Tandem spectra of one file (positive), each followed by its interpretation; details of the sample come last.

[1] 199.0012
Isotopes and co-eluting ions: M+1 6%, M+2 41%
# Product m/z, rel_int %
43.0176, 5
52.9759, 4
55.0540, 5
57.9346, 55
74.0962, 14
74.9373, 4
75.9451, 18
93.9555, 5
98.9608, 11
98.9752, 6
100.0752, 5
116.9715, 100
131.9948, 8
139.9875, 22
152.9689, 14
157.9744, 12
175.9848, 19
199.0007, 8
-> Reads as inorganic or metal-containing ion. Confidence 0.80. Observed at 6.8 min. Energy setting: 35.

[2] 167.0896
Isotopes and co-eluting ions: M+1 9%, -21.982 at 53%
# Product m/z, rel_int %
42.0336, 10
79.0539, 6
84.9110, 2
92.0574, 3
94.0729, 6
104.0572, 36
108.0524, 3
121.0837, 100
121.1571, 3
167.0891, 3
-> Ion formula C9H12NO2+; adduct and structure open. The selected precursor is its M+1 isotope peak. Observed at 6.8 min. Energy setting: 35.

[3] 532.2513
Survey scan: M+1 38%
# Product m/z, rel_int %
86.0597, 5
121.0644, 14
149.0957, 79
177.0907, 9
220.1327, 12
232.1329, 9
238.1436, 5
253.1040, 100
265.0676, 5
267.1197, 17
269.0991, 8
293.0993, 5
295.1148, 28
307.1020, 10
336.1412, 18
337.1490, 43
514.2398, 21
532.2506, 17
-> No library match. Ranked ion formulas (unconfirmed): C26H39NNaO9+ 0.82. The first would be C26H39NO9 as [M+Na]+. Under C26H39NNaO9+: assigned ions: 337.1490 C14H25O9+, 295.1148 C13H20NaO6+, 253.1040 C11H18NaO5+, 149.0957 C10H13O+. Neutral losses: H2O to 514.2398. Observed at 6.8 min. Energy setting: 35.

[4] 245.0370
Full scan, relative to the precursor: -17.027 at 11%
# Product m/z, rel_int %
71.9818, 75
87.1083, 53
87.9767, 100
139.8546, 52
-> Reads as inorganic or metal-containing ion. Confidence 0.65. Observed at 6.8 min. Energy setting: 35.

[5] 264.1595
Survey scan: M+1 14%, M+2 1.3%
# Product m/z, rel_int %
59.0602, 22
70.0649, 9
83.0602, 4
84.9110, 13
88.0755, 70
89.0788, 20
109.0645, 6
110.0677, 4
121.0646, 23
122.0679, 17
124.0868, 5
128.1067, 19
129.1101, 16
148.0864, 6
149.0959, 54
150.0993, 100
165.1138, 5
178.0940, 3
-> Main product ions: 149.0959 C10H13O+, 128.1067 C7H14NO+, 121.0646 C8H9O+, 109.0645 C7H9O+, 88.0755 C4H10NO+, 70.0649 C4H8N+. C15H22NO3+; most likely C15H21NO3 as [M+H]+. No structure assigned. Much of the strong signal is not assigned to this ion. Observed at 6.8 min. Energy setting: 35.

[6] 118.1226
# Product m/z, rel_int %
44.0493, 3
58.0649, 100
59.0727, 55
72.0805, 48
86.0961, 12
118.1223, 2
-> Fragment formulas: 72.0805 C4H10N+, 58.0649 C3H8N+. C6H16NO+; most likely C6H15NO as [M+H]+. No structure assigned. Confidence 0.78. The spectrum may be mixed. Observed at 6.8 min. Energy setting: 35.
Ranked candidates for C6H16NO [M]+: 2-methylcholine, CC(O)C[N+](C)(C)C (0.12); 3-hydroxypropyl(trimethyl)azanium, C[N+](C)(C)CCCO (0.04); none of these (0.84)

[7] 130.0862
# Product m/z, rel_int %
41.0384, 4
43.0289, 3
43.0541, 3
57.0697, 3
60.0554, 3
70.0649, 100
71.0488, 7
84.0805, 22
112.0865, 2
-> Peaks explained: 84.0805 C5H10N+, 71.0488 C4H7O+, 70.0649 C4H8N+, 41.0384 C3H5+. C6H12NO2+; most likely C6H11NO2 as [M+H]+. No structure assigned. Confidence 0.86. The spectrum may be mixed. Observed at 6.8 min. Energy setting: 35.

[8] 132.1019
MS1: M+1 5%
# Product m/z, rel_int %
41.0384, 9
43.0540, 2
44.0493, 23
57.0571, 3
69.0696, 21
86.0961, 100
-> Peaks explained: 86.0961 C5H12N+, 44.0493 C2H6N+. [M+H]+ of C6H13NO2; probably Leucine, CC(C)CC(N)C(=O)O or a near isomer. Confidence 0.78. Observed at 6.8 min. Energy setting: 35.
Ranked candidates for C6H13NO2 [M+H]+: Leucine, CC(C)CC(N)C(=O)O (0.41); none of these (0.59)

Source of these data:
Sample origin: Homo sapiens
MS platform: Thermo Orbitrap Fusion Lumos Tribrid
Run details: clinical group: leukemia, short-term responder to CD19 CAR T therapy; material: bone marrow serum; treatment: CD19 CAR T cell therapy; method: HILIC positive; time: day 28 after CAR T infusion; sample source: Bone marrow serum
Data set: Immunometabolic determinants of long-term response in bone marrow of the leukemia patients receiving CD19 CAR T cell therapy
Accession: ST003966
